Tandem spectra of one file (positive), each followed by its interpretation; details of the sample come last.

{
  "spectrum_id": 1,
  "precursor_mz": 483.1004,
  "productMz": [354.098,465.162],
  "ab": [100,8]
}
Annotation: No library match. Candidate ion formulas, none certain: C21H20N2NaO10+ (score 0.36, explains 76%). tR 1490 s. CE 35.

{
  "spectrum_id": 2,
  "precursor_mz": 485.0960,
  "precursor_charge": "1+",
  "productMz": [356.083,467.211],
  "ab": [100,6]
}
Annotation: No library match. No confident formula. tR 1491 s. CE 35.

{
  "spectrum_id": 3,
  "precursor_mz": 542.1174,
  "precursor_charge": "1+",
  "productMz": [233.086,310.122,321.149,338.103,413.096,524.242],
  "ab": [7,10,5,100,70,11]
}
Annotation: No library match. Candidate ion formulas, none certain: C26H21N3NaO9+ (score 0.11, explains 86%). tR 1493 s. CE 35.

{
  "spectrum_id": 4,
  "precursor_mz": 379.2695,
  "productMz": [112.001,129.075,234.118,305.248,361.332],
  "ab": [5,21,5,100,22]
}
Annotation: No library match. Candidate ion formulas, none certain: C20H35N4O3+ (score 0.13, explains 43%). tR 1524 s. CE 35.

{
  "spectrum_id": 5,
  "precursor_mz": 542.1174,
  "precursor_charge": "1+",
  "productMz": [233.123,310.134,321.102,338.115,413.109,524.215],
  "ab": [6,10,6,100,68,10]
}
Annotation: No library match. Candidate ion formulas, none certain: C19H30NO13P2+ (score 0.28, explains 89%). tR 1526 s. CE 35.

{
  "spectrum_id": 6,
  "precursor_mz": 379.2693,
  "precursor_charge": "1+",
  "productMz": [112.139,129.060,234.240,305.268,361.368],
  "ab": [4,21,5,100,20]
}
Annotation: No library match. Candidate ion formulas, none certain: C19H39O7+ (score 0.40, explains 35%). tR 1534 s. CE 35.

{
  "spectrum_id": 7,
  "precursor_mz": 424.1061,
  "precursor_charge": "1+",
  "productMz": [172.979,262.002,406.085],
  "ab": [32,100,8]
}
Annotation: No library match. Candidate ion formulas, none certain: C19H22NO8S+ (score 0.43, explains 69%). tR 1538 s. CE 35.

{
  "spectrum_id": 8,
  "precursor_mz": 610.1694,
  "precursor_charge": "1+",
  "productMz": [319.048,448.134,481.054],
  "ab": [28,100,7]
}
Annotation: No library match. Candidate ion formulas, none certain: C34H28NO10+ (score 0.20, explains 82%). tR 1538 s. CE 35.

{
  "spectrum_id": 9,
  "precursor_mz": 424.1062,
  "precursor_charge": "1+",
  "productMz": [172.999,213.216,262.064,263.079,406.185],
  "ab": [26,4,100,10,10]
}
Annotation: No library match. Candidate ion formulas, none certain: C19H22NO8S+ (score 0.31, explains 61%). tR 1541 s. CE 35.

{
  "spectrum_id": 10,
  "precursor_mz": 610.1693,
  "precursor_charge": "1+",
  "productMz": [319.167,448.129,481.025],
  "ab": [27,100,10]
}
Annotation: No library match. Candidate ion formulas, none certain: C27H33NO13P+ (score 0.12, explains 73%). tR 1546 s. CE 35.

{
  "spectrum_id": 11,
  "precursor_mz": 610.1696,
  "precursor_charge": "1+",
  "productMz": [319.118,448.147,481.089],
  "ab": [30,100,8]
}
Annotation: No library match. Candidate ion formulas, none certain: C27H33NO13P+ (score 0.33, explains 84%). tR 1548 s. CE 35.

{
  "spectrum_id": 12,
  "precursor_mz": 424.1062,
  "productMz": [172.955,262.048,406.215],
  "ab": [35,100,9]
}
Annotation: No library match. Candidate ion formulas, none certain: C19H22NO8S+ (score 0.86, explains 69%). tR 1549 s. CE 35.

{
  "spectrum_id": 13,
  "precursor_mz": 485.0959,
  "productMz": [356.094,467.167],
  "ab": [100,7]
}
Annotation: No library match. Candidate ion formulas, none certain: C19H27KO10P+ (score 0.09, explains 79%). tR 1555 s. CE 35.

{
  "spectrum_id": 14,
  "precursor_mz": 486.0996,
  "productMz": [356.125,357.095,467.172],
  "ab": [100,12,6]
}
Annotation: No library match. Candidate ion formulas, none certain: C21H21NNaO11+ (score 0.35, explains 81%). tR 1555 s. CE 35.

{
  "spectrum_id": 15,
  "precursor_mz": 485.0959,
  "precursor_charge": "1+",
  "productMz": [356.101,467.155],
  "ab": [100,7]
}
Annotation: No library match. Candidate ion formulas, none certain: C24H18N2NaO8+ (score 0.16, explains 79%). tR 1557 s. CE 35.

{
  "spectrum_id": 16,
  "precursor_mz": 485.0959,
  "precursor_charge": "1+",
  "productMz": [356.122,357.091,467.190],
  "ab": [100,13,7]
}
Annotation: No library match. No confident formula. tR 1559 s. CE 35.

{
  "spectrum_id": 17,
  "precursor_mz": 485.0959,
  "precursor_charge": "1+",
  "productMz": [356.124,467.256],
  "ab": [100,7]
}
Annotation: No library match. Candidate ion formulas, none certain: C21H22KN2O9+ (score 0.09, explains 79%). tR 1561 s. CE 35.

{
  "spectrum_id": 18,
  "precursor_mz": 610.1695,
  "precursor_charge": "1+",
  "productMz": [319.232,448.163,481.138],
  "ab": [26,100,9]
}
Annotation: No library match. Candidate ion formulas, none certain: C19H37N3O15PS+ (score 0.16, explains 79%). tR 1561 s. CE 35.

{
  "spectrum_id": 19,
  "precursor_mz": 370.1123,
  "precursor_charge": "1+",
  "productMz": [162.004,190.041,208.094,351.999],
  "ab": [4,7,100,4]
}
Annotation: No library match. Candidate ion formulas, none certain: C16H20NO9+ (score 0.89, explains 64%). tR 1562 s. CE 35.

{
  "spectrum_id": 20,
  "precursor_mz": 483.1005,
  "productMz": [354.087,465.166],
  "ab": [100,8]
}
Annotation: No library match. Candidate ion formulas, none certain: C27H19N2O5S+ (score 0.18, explains 83%). tR 1563 s. CE 35.

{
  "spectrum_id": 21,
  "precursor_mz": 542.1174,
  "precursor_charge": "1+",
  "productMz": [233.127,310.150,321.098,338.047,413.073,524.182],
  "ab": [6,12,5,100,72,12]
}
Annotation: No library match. Candidate ion formulas, none certain: C19H30NO13P2+ (score 0.12, explains 86%); C19H28NO15S+ (score 0.11, explains 83%). tR 1564 s. CE 35.

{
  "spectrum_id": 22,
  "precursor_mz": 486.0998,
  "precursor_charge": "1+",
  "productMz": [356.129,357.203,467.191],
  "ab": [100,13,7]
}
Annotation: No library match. Candidate ion formulas, none certain: C27H20NO6S+ (score 0.35, explains 64%). tR 1565 s. CE 35.

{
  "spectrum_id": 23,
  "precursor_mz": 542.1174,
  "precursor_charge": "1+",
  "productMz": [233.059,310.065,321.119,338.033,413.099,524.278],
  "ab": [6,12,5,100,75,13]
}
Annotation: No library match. Candidate ion formulas, none certain: C26H21N3NaO9+ (score 0.21, explains 85%). tR 1566 s. CE 35.

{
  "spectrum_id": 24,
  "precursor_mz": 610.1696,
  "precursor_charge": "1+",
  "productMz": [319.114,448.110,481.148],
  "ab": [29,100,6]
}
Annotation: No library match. Candidate ion formulas, none certain: C27H33NO13P+ (score 0.34, explains 93%). tR 1567 s. CE 35.

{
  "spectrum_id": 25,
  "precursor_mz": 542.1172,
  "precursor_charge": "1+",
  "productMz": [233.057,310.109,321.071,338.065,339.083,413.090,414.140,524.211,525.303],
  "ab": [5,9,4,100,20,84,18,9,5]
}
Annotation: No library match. Candidate ion formulas, none certain: C23H25KN3O10+ (score 0.31, explains 88%). tR 1570 s. CE 35.

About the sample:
Listed for the study as a whole: Petroselinum crispum, blank sample
MS platform: LTQ-FT (Thermo Fisher Scientific)
This injection: cultivar: Paramount; tissue: root; treatment: cultivation shelf grown, 34S labeled; organism: Petroselinum crispum
Project: LC-MS analysis of parsley
Repository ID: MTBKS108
